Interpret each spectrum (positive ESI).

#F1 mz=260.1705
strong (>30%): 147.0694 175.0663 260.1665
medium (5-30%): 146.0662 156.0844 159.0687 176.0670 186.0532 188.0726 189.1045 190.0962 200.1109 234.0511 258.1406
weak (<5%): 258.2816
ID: Reads as calcium adduct ion (CaC15H26N+). This scan alone may not settle the call. (p = 0.69). Eluted at 8.1 min.

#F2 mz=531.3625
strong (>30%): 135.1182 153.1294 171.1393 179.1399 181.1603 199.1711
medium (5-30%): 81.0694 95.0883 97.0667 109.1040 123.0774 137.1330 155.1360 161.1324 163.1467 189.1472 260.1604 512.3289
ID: The ion is C28H51O9+. Class: Fatty Acyls. (p = 1.00). Eluted at 5.6 min.
Peak formulas, by exact mass: 199.1711 C12H23O2+ | 189.1472 C10H21O3+ | 181.1603 C12H21O+ | 171.1393 C10H19O2+ | 163.1467 C12H19+ | 161.1324 C12H17+ | 137.1330 C10H17+ | 135.1182 C10H15+ | 81.0694 C6H9+

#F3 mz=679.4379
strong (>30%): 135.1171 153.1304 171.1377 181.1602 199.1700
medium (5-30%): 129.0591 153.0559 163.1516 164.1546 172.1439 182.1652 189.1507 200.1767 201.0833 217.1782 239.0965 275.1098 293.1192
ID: [M+H]+ of C34H62O13; a weak lead is CCCCCCCCCC(CC(=O)O)OC(=O)CC(CCCCCCC)OC1OC(C)C(O)C(O)C1OC1OC(C)C(O)C(O)C1O or something close to it. (p = 0.52). Eluted at 5.4 min.
Peak formulas, by exact mass: 293.1192 C19H17O3+ | 217.1782 C12H25O3+ | 199.1700 C12H23O2+ | 189.1507 C10H21O3+ | 181.1602 C12H21O+ | 171.1377 C10H19O2+ | 153.0559 C8H9O3+ | 135.1171 C10H15+
Candidates for C34H62O13 [M+H]+, with the chance of each: CCCCCCCCCC(CC(=O)O)OC(=O)CC(CCCCCCC)OC1OC(C)C(O)C(O)C1OC1OC(C)C(O)C(O)C1O: 0.16 | CCCCCCCCCC(CC(=O)OC(CCCCCCC)CC(=O)O)OC1OC(C)C(O)C(O)C1OC1OC(C)C(O)C(O)C1O: 0.14 | CCCCCCCCCC(CC(=O)O)OC(=O)CC(CCCCCCC)OC1OC(C)C(O)C(OC2OC(C)C(O)C(O)C2O)C1O: 0.04 | something else: 0.66

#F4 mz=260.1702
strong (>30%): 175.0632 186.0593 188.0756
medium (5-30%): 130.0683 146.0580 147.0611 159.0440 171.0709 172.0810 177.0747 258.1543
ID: Reads as calcium adduct ion (CaC15H26N+). This scan alone may not settle the call. (p = 0.76). Eluted at 6.3 min.

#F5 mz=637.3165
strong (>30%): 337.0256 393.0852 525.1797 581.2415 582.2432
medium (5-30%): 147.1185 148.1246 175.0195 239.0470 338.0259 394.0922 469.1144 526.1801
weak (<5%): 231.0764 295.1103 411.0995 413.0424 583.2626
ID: Ion formula probably C33H51O8P2+. (p = 0.58). Eluted at 6.2 min.
Peak formulas, by exact mass: 583.2626 C29H45O8P2+ | 581.2415 C29H43O8P2+ | 525.1797 C25H35O8P2+ | 469.1144 C21H27O8P2+ | 393.0852 C15H23O8P2+ | 231.0764 C10H16O4P+ | 147.1185 C11H15+
Candidates for C33H50O8P2 [M+H]+, with the chance of each: CC(C)(C)c1ccc(OP2(=O)OCC3(CO2)COP(=O)(Oc2ccc(C(C)(C)C)cc2C(C)(C)C)OC3)c(C(C)(C)C)c1: 0.47 | something else: 0.53

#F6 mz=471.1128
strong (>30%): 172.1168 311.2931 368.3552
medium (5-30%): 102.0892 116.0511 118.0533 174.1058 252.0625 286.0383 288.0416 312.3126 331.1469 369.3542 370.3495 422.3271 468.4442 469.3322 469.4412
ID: Ion formula probably C26H16N4NaO4+. This ion alone may not settle the call. Eluted at 6.7 min.

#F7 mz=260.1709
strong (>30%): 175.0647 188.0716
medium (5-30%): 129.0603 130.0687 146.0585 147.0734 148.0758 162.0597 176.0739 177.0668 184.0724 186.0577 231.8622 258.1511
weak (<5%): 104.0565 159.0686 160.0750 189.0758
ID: Reads as calcium adduct ion (CaC15H26N+). This scan alone may not settle the call. (p = 0.78). Eluted at 7.2 min.

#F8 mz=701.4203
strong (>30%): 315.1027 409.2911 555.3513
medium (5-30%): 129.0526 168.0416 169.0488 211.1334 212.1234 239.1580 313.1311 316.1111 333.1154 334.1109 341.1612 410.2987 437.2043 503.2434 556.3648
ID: [M+Na]+ of C34H62O13; a weak lead is CCCCCCCCCC(CC(=O)O)OC(=O)CC(CCCCCCC)OC1OC(C)C(O)C(O)C1OC1OC(C)C(O)C(O)C1O or something close to it. (p = 0.52). Eluted at 5.4 min.
Peak formulas, by exact mass: 555.3513 C28H52NaO9+ | 341.1612 C17H25O7+ | 313.1311 C15H21O7+ | 211.1334 C12H19O3+ | 129.0526 C4H10NaO3+
Candidates for C34H62O13 [M+Na]+, with the chance of each: CCCCCCCCCC(CC(=O)O)OC(=O)CC(CCCCCCC)OC1OC(C)C(O)C(O)C1OC1OC(C)C(O)C(O)C1O: 0.38 | something else: 0.62

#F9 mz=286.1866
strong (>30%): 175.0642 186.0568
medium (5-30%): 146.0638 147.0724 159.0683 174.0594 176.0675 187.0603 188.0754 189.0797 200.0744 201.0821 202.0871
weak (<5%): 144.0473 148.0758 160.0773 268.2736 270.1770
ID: Reads as calcium adduct ion (CaC15H29NNa+). (p = 0.79). Eluted at 7.2 min.

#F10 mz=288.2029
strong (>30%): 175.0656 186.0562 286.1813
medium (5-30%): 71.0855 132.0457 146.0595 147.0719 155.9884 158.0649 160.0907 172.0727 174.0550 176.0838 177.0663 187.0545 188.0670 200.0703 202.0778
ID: Reads as calcium adduct ion (CaC17H30N+). (p = 0.56). Eluted at 6.8 min.

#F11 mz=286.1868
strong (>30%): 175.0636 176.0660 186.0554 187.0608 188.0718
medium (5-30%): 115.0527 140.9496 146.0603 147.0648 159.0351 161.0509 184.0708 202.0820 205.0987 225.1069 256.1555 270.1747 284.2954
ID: Reads as calcium adduct ion (CaC17H28N+). (p = 0.81). Eluted at 8.3 min.

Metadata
Source: Pseudomonas aeruginosa
Acquired on: microTOF LC
Sample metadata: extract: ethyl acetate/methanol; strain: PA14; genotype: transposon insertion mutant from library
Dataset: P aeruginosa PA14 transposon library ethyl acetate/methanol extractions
Keywords: proteomics
